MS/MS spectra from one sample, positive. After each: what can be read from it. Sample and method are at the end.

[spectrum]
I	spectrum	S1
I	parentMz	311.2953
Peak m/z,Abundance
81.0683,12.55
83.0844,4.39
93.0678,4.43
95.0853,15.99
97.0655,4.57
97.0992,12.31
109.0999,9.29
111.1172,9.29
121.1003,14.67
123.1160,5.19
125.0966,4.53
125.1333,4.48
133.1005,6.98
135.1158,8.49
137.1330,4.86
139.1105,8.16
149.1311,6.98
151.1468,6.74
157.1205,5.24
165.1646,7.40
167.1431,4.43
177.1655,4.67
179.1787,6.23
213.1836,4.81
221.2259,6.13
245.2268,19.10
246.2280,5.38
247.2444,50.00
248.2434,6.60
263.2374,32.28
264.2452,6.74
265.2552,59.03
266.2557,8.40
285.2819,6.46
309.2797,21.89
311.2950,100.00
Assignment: Composition C20H39O2+; not identified further. Likely class: Fatty Acyls. Possibly formed in the source. Observed at 16 s.
Annotated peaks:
- 81.0683: C6H9+
- 83.0844: C6H11+
- 95.0853: C7H11+
- 97.0655: C6H9O+
- 109.0999: C8H13+
- 111.1172: C8H15+
- 121.1003: C9H13+
- 123.1160: C9H15+
- 125.0966: C8H13O+
- 125.1333: C9H17+
- 133.1005: C10H13+
- 135.1158: C10H15+
- 137.1330: C10H17+
- 139.1105: C9H15O+
- 149.1311: C11H17+
- 151.1468: C11H19+
- 157.1205: C9H17O2+
- 165.1646: C12H21+
- 167.1431: C11H19O+
- 179.1787: C13H23+
- 213.1836: C13H25O2+ (C7H14 lost)
- 221.2259: C16H29+ (C4H10O2 lost)
- 245.2268: C18H29+ (C2H10O2 lost)
- 247.2444: C18H31+ (C2H8O2 lost)
- 263.2374: C18H31O+ (C2H8O lost)
- 311.2950: C20H39O2+ precursor

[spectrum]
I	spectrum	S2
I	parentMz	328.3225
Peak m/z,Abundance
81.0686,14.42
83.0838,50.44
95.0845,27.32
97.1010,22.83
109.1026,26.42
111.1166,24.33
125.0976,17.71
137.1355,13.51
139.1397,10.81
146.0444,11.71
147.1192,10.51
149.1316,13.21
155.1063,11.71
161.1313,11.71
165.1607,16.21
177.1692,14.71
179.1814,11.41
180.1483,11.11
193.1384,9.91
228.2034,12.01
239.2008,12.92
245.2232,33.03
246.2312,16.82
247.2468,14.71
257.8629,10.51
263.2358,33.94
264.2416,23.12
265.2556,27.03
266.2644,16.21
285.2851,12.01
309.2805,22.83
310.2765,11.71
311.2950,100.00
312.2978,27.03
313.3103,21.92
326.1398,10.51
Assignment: Ion formula probably C20H42NO2+. Much of the strong signal is not assigned to this ion. Observed at 16 s.

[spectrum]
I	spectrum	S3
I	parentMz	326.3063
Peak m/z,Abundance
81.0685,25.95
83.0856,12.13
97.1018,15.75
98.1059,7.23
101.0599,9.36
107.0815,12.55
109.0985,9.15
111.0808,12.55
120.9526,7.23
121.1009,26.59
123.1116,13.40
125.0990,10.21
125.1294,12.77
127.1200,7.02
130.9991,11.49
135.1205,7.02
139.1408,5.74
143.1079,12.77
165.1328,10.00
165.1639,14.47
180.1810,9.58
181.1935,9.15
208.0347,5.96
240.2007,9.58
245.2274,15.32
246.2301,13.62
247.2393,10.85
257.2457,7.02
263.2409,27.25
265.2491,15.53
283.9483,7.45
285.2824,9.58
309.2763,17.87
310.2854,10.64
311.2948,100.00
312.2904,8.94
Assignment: Ion formula probably C20H40NO2+. Observed at 17 s.

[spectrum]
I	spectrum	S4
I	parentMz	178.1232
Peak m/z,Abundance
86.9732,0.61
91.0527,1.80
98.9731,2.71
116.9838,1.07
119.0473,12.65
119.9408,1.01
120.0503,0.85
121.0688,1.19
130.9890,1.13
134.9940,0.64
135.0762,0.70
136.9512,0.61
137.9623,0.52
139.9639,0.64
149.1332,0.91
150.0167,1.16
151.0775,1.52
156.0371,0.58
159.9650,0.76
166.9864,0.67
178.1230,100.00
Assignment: Ion formula probably C11H16NO+. A better scan would help confirm this. Observed at 19 s.
Annotated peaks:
- 91.0527: C7H7+ (C4H9NO lost)
- 119.0473: C8H7O+ (C3H9N lost)
- 178.1230: C11H16NO+ precursor

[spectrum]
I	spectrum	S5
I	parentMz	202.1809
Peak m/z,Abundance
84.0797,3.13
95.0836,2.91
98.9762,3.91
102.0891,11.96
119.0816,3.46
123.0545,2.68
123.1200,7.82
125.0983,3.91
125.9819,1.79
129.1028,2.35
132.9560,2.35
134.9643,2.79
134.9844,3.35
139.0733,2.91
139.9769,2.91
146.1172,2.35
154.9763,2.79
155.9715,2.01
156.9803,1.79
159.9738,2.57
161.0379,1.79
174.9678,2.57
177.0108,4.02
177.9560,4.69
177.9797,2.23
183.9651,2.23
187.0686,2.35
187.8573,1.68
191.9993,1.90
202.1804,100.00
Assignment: Losses from the precursor: C4H8 to 146.1172. Fragments with one fitting formula: 84.0797 C5H10N+. Observed at 19 s.

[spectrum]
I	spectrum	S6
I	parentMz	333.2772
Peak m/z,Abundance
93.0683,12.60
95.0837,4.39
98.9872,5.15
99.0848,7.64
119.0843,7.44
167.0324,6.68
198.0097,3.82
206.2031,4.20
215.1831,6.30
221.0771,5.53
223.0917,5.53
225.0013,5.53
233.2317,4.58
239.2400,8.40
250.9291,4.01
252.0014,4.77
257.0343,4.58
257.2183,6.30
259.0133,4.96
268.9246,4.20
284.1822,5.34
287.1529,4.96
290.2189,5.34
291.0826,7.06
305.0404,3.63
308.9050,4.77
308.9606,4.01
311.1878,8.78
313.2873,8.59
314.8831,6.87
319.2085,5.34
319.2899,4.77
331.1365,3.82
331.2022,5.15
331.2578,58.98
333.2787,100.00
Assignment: Ion formula probably C22H37O2+. A better scan would help confirm this. Observed at 19 s.

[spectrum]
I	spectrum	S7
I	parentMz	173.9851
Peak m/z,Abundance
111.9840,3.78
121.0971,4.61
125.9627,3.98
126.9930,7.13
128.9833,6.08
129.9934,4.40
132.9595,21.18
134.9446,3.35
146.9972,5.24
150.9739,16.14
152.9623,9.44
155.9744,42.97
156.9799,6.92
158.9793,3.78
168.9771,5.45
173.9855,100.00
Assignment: Reads as inorganic or metal-containing ion. Observed at 20 s.

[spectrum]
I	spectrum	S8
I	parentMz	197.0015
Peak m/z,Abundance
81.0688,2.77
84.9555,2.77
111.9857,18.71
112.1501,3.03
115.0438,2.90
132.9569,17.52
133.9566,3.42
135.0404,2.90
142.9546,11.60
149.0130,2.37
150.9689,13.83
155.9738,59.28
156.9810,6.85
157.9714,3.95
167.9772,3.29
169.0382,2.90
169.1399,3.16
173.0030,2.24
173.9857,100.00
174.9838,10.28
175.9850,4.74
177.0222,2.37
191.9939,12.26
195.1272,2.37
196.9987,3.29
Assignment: Reads as inorganic or metal-containing ion. Observed at 20 s.

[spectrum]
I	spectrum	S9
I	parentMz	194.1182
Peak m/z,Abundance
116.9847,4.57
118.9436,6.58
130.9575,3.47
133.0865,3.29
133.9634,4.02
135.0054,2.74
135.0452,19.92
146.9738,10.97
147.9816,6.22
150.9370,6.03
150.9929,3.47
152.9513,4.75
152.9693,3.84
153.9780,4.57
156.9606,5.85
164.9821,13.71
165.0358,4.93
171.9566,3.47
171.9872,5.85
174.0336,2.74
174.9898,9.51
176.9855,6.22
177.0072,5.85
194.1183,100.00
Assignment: Composition C11H16NO2+; not identified further. A better scan would help confirm this. Observed at 20 s.

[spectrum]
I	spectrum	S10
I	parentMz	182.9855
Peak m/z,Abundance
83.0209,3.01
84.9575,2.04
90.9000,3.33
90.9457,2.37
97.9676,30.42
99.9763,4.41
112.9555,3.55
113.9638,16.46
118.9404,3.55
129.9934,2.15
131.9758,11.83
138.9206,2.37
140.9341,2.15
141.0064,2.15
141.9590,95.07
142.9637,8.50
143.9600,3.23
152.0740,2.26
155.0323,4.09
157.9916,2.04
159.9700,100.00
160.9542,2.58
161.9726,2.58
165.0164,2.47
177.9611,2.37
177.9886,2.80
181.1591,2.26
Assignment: Reads as inorganic or metal-containing ion. Observed at 21 s.

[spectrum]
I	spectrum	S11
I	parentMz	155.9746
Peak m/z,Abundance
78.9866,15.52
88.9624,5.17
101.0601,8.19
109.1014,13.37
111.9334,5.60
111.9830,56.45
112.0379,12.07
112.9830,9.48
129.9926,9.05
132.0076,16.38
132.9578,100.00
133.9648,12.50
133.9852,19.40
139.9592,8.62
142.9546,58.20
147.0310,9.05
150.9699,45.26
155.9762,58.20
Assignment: Reads as inorganic or metal-containing ion. Observed at 22 s.

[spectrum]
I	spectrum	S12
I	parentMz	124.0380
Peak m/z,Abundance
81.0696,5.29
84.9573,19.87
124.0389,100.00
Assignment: Ion formula probably C6H6NO2+. A better scan would help confirm this. Observed at 23 s.

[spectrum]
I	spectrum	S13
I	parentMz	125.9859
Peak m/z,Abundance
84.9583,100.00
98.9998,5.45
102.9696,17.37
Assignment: Probably not a sample metabolite as such: calcium adduct ion, CaC3H4NO2+. A better scan would help confirm this. Observed at 25 s.

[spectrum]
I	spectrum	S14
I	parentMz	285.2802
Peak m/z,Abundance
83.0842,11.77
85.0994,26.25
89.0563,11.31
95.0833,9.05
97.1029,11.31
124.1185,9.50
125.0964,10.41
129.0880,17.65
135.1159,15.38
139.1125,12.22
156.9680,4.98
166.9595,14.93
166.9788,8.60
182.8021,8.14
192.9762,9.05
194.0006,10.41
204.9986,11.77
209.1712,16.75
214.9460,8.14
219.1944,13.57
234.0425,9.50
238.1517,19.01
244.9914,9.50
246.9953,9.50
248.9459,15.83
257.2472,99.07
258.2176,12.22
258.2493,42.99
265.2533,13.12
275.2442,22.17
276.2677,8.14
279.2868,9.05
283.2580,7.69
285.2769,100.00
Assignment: Ion C18H37O2+, likely [M+H]+ of C18H36O2; structure open. Observed at 28 s.

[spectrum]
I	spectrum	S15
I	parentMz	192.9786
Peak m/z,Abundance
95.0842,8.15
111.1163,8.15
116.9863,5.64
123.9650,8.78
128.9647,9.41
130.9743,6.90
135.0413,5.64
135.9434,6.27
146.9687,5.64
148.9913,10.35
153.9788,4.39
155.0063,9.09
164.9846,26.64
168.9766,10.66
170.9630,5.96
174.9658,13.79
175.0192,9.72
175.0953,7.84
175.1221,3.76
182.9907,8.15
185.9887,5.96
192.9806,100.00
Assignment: Losses from the precursor: CO to 164.9846. Observed at 45 s.

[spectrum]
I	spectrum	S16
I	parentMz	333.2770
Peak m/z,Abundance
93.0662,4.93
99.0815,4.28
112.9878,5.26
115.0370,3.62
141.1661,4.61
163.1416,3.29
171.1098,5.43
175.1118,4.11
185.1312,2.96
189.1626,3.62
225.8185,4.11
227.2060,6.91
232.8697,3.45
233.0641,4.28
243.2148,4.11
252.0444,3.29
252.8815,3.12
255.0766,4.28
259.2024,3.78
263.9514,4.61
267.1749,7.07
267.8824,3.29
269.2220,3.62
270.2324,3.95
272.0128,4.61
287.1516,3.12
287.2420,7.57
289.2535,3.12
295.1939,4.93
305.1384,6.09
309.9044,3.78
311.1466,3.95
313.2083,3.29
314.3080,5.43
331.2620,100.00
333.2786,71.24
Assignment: Composition C20H38NaO2+; not identified further. This ion alone may not settle the call. Observed at 49 s.

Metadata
MS platform: maXis
Run details: run type: blank
Data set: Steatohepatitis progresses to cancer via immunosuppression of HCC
Tags: HCC, NAFLD, NASH
